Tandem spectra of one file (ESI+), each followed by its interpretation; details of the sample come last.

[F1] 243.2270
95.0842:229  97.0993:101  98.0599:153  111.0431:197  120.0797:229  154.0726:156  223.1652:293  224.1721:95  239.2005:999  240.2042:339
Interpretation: No confident match or formula. Observed at 12.7 min.

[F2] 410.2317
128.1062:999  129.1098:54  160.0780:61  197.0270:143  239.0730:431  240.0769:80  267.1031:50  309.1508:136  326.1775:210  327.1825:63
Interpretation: Tentative formulas, best first: C22H36NO4S+, score 0.39. Observed at 11.0 min.

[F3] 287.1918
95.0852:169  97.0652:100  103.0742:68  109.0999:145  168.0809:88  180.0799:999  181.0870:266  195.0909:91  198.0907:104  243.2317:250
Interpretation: No annotation. Observed at 12.8 min.

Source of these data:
Source: Photorhabdus or Xenorhabdus
Mass spectrometer: impact
Preparation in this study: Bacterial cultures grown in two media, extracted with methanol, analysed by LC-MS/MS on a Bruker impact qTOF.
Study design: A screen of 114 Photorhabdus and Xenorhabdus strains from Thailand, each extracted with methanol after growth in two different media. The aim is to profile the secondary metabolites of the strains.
Sample: method: Bruker impact qTOF LC-MS/MS; extract: methanol; material: bacterial culture extract
Study: PhotoXeno Thai screen
